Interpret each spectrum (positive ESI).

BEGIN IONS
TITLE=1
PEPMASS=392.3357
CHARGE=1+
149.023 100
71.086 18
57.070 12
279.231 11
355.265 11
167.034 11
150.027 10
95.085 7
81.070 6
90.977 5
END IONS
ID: By mass alone: 95.085 C7H11+, 81.070 C6H9+, 71.086 C5H11+, 57.070 C4H9+. Formula: undetermined. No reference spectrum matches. Observed at 263 s.

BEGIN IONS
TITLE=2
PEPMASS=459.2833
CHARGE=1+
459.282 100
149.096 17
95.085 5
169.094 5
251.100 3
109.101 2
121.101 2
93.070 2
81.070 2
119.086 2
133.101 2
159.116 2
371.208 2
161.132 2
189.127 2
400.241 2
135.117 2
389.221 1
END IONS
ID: Ion formula probably C21H39N4O7+. The call may need more than this one scan. Estimated probability 0.69. Observed at 264 s.
Annotated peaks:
  m/z 81.070 C6H9+
  m/z 93.070 C7H9+
  m/z 95.085 C7H11+
  m/z 109.101 C8H13+
  m/z 119.086 C9H11+
  m/z 121.101 C9H13+
  m/z 133.101 C10H13+
  m/z 135.117 C10H15+
  m/z 149.096 C10H13O+
  m/z 159.116 C12H15+
  m/z 161.132 C12H17+
  m/z 189.127 C13H17O+
  m/z 389.221 C20H29N4O4+
  m/z 400.241 C19H34N3O6+
  m/z 459.282 C21H39N4O7+ (precursor)

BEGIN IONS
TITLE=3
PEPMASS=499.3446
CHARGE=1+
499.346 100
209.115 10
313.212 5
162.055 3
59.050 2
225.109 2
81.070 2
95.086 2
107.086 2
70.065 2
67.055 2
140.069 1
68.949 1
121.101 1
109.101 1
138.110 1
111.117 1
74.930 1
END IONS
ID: By mass alone: 111.117 C8H15+, 109.101 C8H13+, 107.086 C8H11+, 95.086 C7H11+, 81.070 C6H9+, 70.065 C4H8N+, 67.055 C5H7+, 59.050 C3H7O+. Formula: undetermined. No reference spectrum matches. Observed at 265 s.

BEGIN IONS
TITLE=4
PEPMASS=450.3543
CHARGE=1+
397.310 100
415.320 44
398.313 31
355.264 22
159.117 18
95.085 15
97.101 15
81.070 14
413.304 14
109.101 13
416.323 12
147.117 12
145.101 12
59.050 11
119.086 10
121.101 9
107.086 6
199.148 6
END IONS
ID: Likely formula C27H44O4 ([M+NH4]+, ion C27H48NO4+). Estimated probability 0.88. Observed at 266 s.
Structure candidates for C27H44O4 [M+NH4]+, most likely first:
  3beta,7alpha-Dihydroxy-5-cholestenoate, CC(CCCC(C)C1CCC2C3C(O)C=C4CC(O)CCC4(C)C3CCC12C)C(=O)O (17%)
  CC(CCCC(C)C1CCC2C3=CCC4CC(O)CCC4(C)C3CC(O)C21C)C(=O)O (in silico) (3%)
  something else (80%)
Annotated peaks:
  m/z 59.050 C3H7O+
  m/z 81.070 C6H9+
  m/z 95.085 C7H11+
  m/z 97.101 C7H13+
  m/z 107.086 C8H11+
  m/z 109.101 C8H13+
  m/z 119.086 C9H11+
  m/z 121.101 C9H13+
  m/z 145.101 C11H13+
  m/z 147.117 C11H15+
  m/z 159.117 C12H15+
  m/z 199.148 C15H19+
  m/z 355.264 C24H35O2+
  m/z 397.310 C27H41O2+
  m/z 415.320 C27H43O3+

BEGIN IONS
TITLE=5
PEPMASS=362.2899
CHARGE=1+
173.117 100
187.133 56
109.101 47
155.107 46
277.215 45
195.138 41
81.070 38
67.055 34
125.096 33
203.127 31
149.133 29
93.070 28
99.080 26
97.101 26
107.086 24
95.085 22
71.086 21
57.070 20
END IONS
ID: Likely formula C19H36O5 ([M+NH4]+, ion C19H40NO5+). Likely class: Fatty Acyls. Estimated probability 0.98. Observed at 266 s.
Annotated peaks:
  m/z 57.070 C4H9+
  m/z 67.055 C5H7+
  m/z 71.086 C5H11+
  m/z 81.070 C6H9+
  m/z 93.070 C7H9+
  m/z 95.085 C7H11+
  m/z 97.101 C7H13+
  m/z 99.080 C6H11O+
  m/z 107.086 C8H11+
  m/z 109.101 C8H13+
  m/z 125.096 C8H13O+
  m/z 149.133 C11H17+
  m/z 155.107 C9H15O2+
  m/z 173.117 C9H17O3+
  m/z 187.133 C10H19O3+
  m/z 195.138 C12H19O2+
  m/z 203.127 C10H19O4+
  m/z 277.215 C18H29O2+

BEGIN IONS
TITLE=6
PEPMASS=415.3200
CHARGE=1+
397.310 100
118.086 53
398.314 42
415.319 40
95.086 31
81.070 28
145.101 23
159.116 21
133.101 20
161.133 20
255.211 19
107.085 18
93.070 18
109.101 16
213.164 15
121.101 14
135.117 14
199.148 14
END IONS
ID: Likely trihydroxycholestanoic acid, CC(CCCC(C)C1CCC2C3C(O)CC4CC(O)CCC4(C)C3CC(O)C12C)C(=O)O or a close isomer (C27H46O5, [M+H-2H2O]+). Estimated probability 0.81. Observed at 267 s.
Structure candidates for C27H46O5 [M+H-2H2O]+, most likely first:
  trihydroxycholestanoic acid, CC(CCCC(C)C1CCC2C3C(O)CC4CC(O)CCC4(C)C3CC(O)C12C)C(=O)O (20%)
  CC(CCCC(C)C1CC(O)C2C3C(O)CC4CC(O)CCC4(C)C3CCC12C)C(=O)O (6%)
  CCC1C(O)C2C(CC(O)C3(C)C(C(C)CC(C)C(=O)O)CCC23)C2(C)CCC(O)CC12 (4%)
  something else (70%)
Annotated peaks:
  m/z 81.070 C6H9+
  m/z 93.070 C7H9+
  m/z 95.086 C7H11+
  m/z 107.085 C8H11+
  m/z 109.101 C8H13+
  m/z 121.101 C9H13+
  m/z 133.101 C10H13+
  m/z 135.117 C10H15+
  m/z 145.101 C11H13+
  m/z 159.116 C12H15+
  m/z 161.133 C12H17+
  m/z 199.148 C15H19+
  m/z 213.164 C16H21+
  m/z 255.211 C19H27+
  m/z 397.310 C27H41O2+
  m/z 415.319 C27H43O3+ (precursor)

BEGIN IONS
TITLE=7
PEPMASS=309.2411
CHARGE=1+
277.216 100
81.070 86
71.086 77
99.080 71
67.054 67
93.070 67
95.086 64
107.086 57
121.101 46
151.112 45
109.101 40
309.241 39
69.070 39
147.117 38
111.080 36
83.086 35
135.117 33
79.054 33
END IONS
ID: A weak lead: FA 18:3;O methyl ester, C19H32O3, [M+H]+. Estimated probability 0.62. Observed at 267 s.
Annotated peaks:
  m/z 67.054 C5H7+
  m/z 69.070 C5H9+
  m/z 71.086 C5H11+
  m/z 79.054 C6H7+
  m/z 81.070 C6H9+
  m/z 83.086 C6H11+
  m/z 93.070 C7H9+
  m/z 95.086 C7H11+
  m/z 99.080 C6H11O+
  m/z 107.086 C8H11+
  m/z 109.101 C8H13+
  m/z 111.080 C7H11O+
  m/z 121.101 C9H13+
  m/z 135.117 C10H15+
  m/z 147.117 C11H15+
  m/z 151.112 C10H15O+
  m/z 277.216 C18H29O2+
  m/z 309.241 C19H33O3+ (precursor)

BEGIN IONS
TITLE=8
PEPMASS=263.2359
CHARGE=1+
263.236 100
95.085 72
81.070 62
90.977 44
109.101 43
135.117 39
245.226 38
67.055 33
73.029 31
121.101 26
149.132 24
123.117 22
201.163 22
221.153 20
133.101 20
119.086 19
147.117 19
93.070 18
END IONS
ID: Composition C18H31O+; not identified further. Estimated probability 1.00. Observed at 269 s.
Annotated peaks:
  m/z 67.055 C5H7+
  m/z 81.070 C6H9+
  m/z 93.070 C7H9+
  m/z 95.085 C7H11+
  m/z 109.101 C8H13+
  m/z 119.086 C9H11+
  m/z 121.101 C9H13+
  m/z 123.117 C9H15+
  m/z 133.101 C10H13+
  m/z 135.117 C10H15+
  m/z 147.117 C11H15+
  m/z 149.132 C11H17+
  m/z 201.163 C15H21+
  m/z 245.226 C18H29+
  m/z 263.236 C18H31O+ (precursor)

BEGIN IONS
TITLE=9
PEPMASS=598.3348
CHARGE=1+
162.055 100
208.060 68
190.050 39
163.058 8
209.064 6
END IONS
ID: Ranked ion formulas (unconfirmed): C34H48NO8+ (score 0.17, explains 92%). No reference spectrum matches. Observed at 269 s.

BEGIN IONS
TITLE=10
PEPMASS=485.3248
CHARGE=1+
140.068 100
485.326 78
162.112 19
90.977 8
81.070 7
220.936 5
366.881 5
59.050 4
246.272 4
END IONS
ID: Composition C30H45O5+; not identified further. A better scan would help confirm this. Much of the strong signal is not assigned to this ion. Observed at 270 s.

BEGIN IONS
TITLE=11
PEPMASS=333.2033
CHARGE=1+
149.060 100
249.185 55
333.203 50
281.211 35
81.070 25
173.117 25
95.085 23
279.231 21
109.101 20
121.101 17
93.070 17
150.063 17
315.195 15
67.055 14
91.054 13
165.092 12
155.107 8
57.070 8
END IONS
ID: Likely formula C18H30O4 ([M+Na]+, ion C18H30NaO4+). Estimated probability 0.72. Observed at 273 s.
Annotated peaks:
  m/z 57.070 C4H9+
  m/z 67.055 C5H7+
  m/z 81.070 C6H9+
  m/z 91.054 C7H7+
  m/z 93.070 C7H9+
  m/z 95.085 C7H11+
  m/z 109.101 C8H13+
  m/z 121.101 C9H13+
  m/z 149.060 C9H9O2+
  m/z 155.107 C9H15O2+
  m/z 165.092 C10H13O2+
  m/z 173.117 C9H17O3+
  m/z 249.185 C16H25O2+
  m/z 315.195 C18H28NaO3+
  m/z 333.203 C18H30NaO4+ (precursor)

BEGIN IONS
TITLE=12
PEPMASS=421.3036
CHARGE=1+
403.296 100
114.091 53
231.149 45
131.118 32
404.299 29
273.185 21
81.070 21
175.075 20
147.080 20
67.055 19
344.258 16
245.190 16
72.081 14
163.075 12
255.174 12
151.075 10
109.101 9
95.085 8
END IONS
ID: Likely formula C24H40N2O4 ([M+H]+, ion C24H41N2O4+). Estimated probability 0.82. Observed at 274 s.
Annotated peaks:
  m/z 67.055 C5H7+
  m/z 72.081 C4H10N+
  m/z 81.070 C6H9+
  m/z 95.085 C7H11+
  m/z 109.101 C8H13+
  m/z 114.091 C6H12NO+
  m/z 131.118 C6H15N2O+
  m/z 147.080 C10H11O+
  m/z 151.075 C9H11O2+
  m/z 163.075 C10H11O2+
  m/z 175.075 C11H11O2+
  m/z 231.149 C14H19N2O+
  m/z 245.190 C17H25O+
  m/z 273.185 C18H25O2+
  m/z 344.258 C22H34NO2+
  m/z 403.296 C24H39N2O3+

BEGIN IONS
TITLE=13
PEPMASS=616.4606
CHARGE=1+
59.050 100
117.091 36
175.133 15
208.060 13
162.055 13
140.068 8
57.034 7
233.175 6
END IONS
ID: Likely PPG (10), CC(O)COC(C)COC(C)COC(C)COC(C)COC(C)COC(C)COC(C)COC(C)COC(C)CO (C30H62O11, [M+NH4]+). Estimated probability 0.88. Observed at 276 s.
Structure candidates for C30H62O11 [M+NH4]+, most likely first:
  PPG (10), CC(O)COC(C)COC(C)COC(C)COC(C)COC(C)COC(C)COC(C)COC(C)COC(C)CO (88%)
  CC(O)COC(C)COC(C)COC(C)COC(C)COCC(C)OCC(C)OCC(C)OCC(C)OCC(C)O (4%)
  something else (8%)
Annotated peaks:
  m/z 57.034 C3H5O+
  m/z 59.050 C3H7O+
  m/z 117.091 C6H13O2+
  m/z 162.055 C9H8NO2+
  m/z 175.133 C9H19O3+
  m/z 208.060 C10H10NO4+
  m/z 233.175 C12H25O4+

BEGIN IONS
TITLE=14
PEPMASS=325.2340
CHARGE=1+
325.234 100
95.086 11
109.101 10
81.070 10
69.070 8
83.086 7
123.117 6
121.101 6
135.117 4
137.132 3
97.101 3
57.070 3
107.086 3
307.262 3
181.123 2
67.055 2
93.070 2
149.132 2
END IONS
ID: Ion formula probably C17H34NaO4+. Estimated probability 0.76. Observed at 277 s.
Annotated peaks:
  m/z 57.070 C4H9+
  m/z 67.055 C5H7+
  m/z 69.070 C5H9+
  m/z 81.070 C6H9+
  m/z 83.086 C6H11+
  m/z 93.070 C7H9+
  m/z 95.086 C7H11+
  m/z 97.101 C7H13+
  m/z 107.086 C8H11+
  m/z 109.101 C8H13+
  m/z 121.101 C9H13+
  m/z 123.117 C9H15+
  m/z 135.117 C10H15+
  m/z 137.132 C10H17+
  m/z 149.132 C11H17+
  m/z 325.234 C17H34NaO4+ (precursor)

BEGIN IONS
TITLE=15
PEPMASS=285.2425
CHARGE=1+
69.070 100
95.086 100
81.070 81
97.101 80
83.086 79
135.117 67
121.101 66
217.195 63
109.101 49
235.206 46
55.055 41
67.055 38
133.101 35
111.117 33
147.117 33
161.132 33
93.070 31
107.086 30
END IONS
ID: Composition C17H33O3+; not identified further. Likely class: Fatty Acyls. Estimated probability 1.00. Observed at 278 s.
Annotated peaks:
  m/z 55.055 C4H7+
  m/z 67.055 C5H7+
  m/z 69.070 C5H9+
  m/z 81.070 C6H9+
  m/z 83.086 C6H11+
  m/z 93.070 C7H9+
  m/z 95.086 C7H11+
  m/z 97.101 C7H13+
  m/z 107.086 C8H11+
  m/z 109.101 C8H13+
  m/z 111.117 C8H15+
  m/z 121.101 C9H13+
  m/z 133.101 C10H13+
  m/z 135.117 C10H15+
  m/z 147.117 C11H15+
  m/z 217.195 C16H25+
  m/z 235.206 C16H27O+

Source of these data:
Organism: Mus musculus
Instrument: Q Exactive
Material: feces
Method: C18 UHPLC, Q Exactive, positive mode
Strain: C57BL/6N
Data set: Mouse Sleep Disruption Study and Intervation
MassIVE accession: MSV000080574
